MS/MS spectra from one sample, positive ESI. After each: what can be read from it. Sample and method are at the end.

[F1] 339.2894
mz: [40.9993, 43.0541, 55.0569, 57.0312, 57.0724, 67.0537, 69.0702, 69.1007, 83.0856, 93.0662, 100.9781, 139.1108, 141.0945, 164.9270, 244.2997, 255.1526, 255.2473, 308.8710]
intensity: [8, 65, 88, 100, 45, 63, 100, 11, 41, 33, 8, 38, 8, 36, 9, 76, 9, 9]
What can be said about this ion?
Likely formula C21H38O3 ([M+H]+, ion C21H39O3+). Some main peaks are unassigned, so the spectrum may be mixed. Observed at 187 s.

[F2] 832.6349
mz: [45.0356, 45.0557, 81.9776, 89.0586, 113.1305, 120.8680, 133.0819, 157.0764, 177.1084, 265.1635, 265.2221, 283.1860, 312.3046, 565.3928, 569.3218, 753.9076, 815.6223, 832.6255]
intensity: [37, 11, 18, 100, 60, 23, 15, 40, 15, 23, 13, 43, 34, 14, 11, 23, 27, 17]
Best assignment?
Tentative composition C42H90NO14+. This spectrum alone may not be enough to confirm it. Some main peaks are unassigned, so the spectrum may be mixed. Observed at 188 s.

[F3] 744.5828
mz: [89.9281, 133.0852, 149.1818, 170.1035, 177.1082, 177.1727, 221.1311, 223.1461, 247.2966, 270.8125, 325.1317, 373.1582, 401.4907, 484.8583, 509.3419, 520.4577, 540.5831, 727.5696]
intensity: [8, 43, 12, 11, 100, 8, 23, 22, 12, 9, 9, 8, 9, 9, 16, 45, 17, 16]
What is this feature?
Tentative composition C38H82NO12+. Observed at 190 s.

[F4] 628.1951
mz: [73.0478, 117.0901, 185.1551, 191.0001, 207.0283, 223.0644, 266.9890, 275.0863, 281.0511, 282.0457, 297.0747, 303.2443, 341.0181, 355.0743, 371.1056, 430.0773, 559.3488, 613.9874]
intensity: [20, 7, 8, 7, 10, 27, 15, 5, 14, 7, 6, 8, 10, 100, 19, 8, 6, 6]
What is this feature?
Likely siloxane background ion. A better scan would help confirm this. Observed at 191 s.

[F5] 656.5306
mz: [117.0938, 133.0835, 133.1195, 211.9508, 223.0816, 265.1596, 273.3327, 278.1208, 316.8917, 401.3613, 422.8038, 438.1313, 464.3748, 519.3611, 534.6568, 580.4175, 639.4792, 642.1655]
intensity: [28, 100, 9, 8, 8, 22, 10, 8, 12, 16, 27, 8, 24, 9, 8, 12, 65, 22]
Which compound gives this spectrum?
Tentative composition C34H74NO10+. Some main peaks are unassigned, so the spectrum may be mixed. Observed at 191 s.

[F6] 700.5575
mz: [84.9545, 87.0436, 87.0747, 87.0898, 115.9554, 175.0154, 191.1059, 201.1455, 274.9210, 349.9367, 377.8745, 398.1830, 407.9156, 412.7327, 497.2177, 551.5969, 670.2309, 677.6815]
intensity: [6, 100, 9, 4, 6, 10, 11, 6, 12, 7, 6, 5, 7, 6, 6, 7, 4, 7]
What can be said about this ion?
Tentative composition C36H78NO11+. A better scan would help confirm this. Observed at 192 s.
Assigned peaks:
- 191.1059 C12H15O2+
- 87.0436 C4H7O2+
Ranked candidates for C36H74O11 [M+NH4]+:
- 0.27 CCCCCCCCCCCCCCCCOCCOCCOCCOCCOCCOCCOCCOCCOCCOCCO
- 0.05 CCCCCCCCOCCOCCOCCOCCOCCOCCOCCOCCOCCOCCOCCCCCCCC
- 0.05 CCCCCCCCCCOCCOCCOCCOCCOCCOCCOCCOCCOCCOCCOCCCCCC
- 0.63 something else

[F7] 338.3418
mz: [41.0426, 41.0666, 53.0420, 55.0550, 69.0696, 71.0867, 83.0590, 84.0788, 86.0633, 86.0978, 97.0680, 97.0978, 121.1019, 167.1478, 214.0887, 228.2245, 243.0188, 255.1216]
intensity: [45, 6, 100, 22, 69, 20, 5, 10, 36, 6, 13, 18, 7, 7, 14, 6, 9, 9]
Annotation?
Composition C22H44NO+; not identified further. A better scan would help confirm this. Some main peaks are unassigned, so the spectrum may be mixed. Observed at 193 s.

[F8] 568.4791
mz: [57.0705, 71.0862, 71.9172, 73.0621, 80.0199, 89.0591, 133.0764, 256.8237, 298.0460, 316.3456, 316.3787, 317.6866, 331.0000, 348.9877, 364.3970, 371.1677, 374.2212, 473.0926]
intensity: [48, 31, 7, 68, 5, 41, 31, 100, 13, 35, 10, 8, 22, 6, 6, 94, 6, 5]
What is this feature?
Tentative composition C30H66NO8+. A better scan would help confirm this. Some main peaks are unassigned, so the spectrum may be mixed. Observed at 193 s.

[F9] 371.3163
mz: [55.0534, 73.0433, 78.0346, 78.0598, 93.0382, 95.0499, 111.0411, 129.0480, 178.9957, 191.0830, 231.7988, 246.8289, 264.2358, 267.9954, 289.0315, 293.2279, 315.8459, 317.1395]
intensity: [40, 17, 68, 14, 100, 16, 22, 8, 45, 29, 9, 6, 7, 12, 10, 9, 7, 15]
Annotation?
Low-mass fragments fit 95.0499 C6H7O+, 55.0534 C4H7+. Observed at 202 s.

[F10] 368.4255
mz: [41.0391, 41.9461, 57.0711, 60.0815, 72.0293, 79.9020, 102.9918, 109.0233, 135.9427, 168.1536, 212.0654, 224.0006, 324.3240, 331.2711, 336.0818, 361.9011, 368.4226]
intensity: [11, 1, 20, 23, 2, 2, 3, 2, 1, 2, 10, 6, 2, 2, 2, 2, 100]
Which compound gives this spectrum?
Tentative composition C25H54N+. Observed at 205 s.

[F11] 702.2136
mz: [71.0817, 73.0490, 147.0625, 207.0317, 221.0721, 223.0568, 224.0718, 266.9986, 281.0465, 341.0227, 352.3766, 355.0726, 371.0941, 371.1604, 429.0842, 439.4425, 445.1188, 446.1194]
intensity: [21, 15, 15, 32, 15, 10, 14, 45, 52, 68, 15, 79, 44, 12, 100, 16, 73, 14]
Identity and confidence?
Likely siloxane background ion. Observed at 211 s.

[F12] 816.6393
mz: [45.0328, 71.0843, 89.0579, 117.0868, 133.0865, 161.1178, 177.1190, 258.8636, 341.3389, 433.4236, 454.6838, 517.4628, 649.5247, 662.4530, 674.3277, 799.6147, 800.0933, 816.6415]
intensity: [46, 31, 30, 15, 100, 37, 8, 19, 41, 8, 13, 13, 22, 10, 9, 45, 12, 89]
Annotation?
Likely formula C42H86O13 ([M+NH4]+, ion C42H90NO13+). Observed at 212 s.
Assigned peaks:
- 816.6415 precursor
- 799.6147 C42H87O13+ (NH3 lost)
- 161.1178 C8H17O3+
- 133.0865 C6H13O3+
- 45.0328 C2H5O+
Ranked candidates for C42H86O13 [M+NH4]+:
- 0.15 CCCCCCCCCCCCCCCCCCOCCOCCOCCOCCOCCOCCOCCOCCOCCOCCOCCOCCO
- 0.85 something else

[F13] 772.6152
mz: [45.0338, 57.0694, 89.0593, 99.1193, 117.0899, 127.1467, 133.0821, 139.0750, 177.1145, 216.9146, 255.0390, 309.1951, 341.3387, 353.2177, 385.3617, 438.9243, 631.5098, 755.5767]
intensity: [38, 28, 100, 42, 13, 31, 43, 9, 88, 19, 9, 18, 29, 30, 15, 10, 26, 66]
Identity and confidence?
Tentative composition C40H86NO12+. Observed at 213 s.

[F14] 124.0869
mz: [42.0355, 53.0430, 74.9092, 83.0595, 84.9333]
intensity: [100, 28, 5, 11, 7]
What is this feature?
Tentative composition C6H10N3+. Some main peaks are unassigned, so the spectrum may be mixed. Observed at 215 s.

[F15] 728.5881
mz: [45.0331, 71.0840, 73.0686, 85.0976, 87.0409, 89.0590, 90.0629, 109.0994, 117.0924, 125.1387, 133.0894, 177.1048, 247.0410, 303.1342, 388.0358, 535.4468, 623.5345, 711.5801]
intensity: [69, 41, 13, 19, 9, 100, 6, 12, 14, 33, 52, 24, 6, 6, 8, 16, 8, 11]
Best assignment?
Tentative composition C38H82NO11+. Likely class: Organooxygen compounds. Observed at 215 s.
Assigned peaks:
- 45.0331 C2H5O+

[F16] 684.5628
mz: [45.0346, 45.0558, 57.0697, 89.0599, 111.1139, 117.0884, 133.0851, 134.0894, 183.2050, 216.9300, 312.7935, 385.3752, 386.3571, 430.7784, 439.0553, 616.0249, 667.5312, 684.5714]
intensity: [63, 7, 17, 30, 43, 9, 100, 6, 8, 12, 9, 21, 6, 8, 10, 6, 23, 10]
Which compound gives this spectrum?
Likely formula C36H74O10 ([M+NH4]+, ion C36H78NO10+). Observed at 216 s.

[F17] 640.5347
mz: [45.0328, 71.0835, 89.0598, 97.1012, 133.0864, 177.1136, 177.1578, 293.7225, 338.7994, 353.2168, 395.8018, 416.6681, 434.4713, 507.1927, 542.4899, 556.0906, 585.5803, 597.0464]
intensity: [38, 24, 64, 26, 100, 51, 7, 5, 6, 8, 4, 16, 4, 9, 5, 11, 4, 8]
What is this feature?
Likely formula C34H70O9 ([M+NH4]+, ion C34H74NO9+). Observed at 219 s.
Assigned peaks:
- 97.1012 C7H13+
- 45.0328 C2H5O+
Ranked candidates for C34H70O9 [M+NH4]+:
- 0.38 CCCCCCCCCCCCCCCCCCOCCOCCOCCOCCOCCOCCOCCOCCO
- 0.08 CCCCCCCCCCOCCOCCOCCOCCOCCOCCOCCOCCOCCCCCCCC
- 0.07 CCCCCCCCCCCCCOCCOCCOCCOCCOCCOCCOCCOCCOCCCCC
- 0.47 something else

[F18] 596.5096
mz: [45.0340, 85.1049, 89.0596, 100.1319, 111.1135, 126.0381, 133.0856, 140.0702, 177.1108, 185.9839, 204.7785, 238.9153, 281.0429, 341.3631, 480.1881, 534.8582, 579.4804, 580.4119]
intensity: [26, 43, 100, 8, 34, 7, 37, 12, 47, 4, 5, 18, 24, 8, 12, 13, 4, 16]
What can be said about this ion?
Likely formula C32H66O8 ([M+NH4]+, ion C32H70NO8+). Observed at 219 s.

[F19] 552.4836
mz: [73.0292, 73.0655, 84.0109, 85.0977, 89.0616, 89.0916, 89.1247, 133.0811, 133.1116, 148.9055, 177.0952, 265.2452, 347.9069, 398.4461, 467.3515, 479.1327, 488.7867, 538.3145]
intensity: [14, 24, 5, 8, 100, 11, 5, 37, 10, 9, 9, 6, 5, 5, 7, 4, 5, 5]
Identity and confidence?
Tentative composition C30H66NO7+. Some main peaks are unassigned, so the spectrum may be mixed. Observed at 222 s.

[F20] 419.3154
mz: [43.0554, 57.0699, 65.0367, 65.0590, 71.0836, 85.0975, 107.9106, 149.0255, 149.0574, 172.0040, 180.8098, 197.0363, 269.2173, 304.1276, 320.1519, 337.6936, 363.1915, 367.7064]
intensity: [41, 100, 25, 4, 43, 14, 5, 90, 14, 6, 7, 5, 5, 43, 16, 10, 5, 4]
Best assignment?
Composition C26H43O4+; not identified further. A better scan would help confirm this. Some main peaks are unassigned, so the spectrum may be mixed. Observed at 227 s.

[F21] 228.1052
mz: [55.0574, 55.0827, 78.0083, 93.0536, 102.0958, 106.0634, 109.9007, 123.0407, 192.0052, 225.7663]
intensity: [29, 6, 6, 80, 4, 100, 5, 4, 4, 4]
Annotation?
Tentative composition C11H18NO2S+. A better scan would help confirm this. Some main peaks are unassigned, so the spectrum may be mixed. Observed at 229 s.

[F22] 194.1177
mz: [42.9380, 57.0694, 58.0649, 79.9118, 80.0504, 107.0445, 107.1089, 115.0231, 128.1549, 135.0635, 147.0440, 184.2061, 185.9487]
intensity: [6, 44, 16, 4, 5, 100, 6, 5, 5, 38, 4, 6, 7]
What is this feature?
Likely formula C11H15NO2 ([M+H]+, ion C11H16NO2+). Some main peaks are unassigned, so the spectrum may be mixed. Observed at 246 s.

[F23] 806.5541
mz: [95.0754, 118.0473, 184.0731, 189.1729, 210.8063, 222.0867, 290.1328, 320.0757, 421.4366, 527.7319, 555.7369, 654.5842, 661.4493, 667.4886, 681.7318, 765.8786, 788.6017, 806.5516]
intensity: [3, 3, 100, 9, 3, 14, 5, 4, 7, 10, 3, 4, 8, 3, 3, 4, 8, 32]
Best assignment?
Tentative composition C42H81NO11P+. Observed at 249 s.
Assigned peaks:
- 806.5516 precursor
- 184.0731 C5H15NO4P+

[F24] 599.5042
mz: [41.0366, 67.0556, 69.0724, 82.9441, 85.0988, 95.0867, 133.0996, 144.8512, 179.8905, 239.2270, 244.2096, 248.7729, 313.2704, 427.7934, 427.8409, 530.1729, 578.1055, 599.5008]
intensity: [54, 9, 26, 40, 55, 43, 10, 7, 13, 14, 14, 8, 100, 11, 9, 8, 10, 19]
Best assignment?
Tentative composition C39H67O4+. Some main peaks are unassigned, so the spectrum may be mixed. Observed at 260 s.

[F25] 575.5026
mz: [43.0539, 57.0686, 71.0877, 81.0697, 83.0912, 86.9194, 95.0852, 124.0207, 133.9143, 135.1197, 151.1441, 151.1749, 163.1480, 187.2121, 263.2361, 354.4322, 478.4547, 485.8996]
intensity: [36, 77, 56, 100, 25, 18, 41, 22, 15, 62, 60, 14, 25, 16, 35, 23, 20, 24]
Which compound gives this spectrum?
Low-mass fragments fit 163.1480 C12H19+, 95.0852 C7H11+, 81.0697 C6H9+, 43.0539 C3H7+. Observed at 264 s.

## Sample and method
Organism: Mus musculus
Preparation in this study: Plasma lipidomics by CSH column LC-QTOF (Agilent 6530B), positive mode, MS/MS of pooled samples.
Health: diabetic
Method: CSH lipidomics, positive mode, MS/MS, Agilent 6530B QTOF
Material: plasma
Strain: NOD
Dataset: Metabolomics Workbench ST000075 - GNPS - Combined Metabolomics and Lipidomics of Type 1 Diabetes (QTOF)
Accession: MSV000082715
